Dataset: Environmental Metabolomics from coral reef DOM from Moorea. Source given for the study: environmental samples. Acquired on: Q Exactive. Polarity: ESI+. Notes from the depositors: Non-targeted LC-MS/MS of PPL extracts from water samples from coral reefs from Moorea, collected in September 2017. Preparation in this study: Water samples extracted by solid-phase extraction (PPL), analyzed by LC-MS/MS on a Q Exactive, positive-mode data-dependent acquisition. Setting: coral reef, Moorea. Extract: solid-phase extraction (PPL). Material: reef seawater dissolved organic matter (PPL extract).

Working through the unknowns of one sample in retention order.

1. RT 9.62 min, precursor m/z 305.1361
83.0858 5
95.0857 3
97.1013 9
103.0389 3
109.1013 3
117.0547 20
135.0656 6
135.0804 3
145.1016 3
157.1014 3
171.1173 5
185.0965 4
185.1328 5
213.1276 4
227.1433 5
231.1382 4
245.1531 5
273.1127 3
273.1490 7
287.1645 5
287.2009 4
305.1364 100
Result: Fragments with one fitting formula: 145.1016 C11H13+, 135.0804 C9H11O+, 135.0656 C5H11O4+, 117.0547 C5H9O3+, 109.1013 C8H13+, 103.0389 C4H7O3+, 97.1013 C7H13+, 95.0857 C7H11+, 83.0858 C6H11+.

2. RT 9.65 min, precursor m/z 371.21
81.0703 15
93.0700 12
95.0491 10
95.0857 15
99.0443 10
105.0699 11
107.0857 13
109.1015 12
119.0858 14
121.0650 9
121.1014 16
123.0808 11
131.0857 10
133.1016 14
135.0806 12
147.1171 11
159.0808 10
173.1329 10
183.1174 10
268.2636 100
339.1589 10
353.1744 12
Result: Fragments with one fitting formula: 173.1329 C13H17+, 147.1171 C11H15+, 135.0806 C9H11O+, 133.1016 C10H13+, 131.0857 C10H11+, 123.0808 C8H11O+, 121.1014 C9H13+, 121.0650 C8H9O+, 119.0858 C9H11+, 109.1015 C8H13+, 107.0857 C8H11+, 105.0699 C8H9+, 99.0443 C5H7O2+, 95.0857 C7H11+, 95.0491 C6H7O+, 93.0700 C7H9+, 81.0703 C6H9+.

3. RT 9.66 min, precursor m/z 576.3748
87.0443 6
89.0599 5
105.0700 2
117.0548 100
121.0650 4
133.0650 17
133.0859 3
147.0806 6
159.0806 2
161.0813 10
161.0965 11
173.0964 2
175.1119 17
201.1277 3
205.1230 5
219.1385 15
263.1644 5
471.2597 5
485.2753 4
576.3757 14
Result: Fragments with one fitting formula: 161.0813 C7H13O4+, 117.0548 C5H9O3+, 87.0443 C4H7O2+.
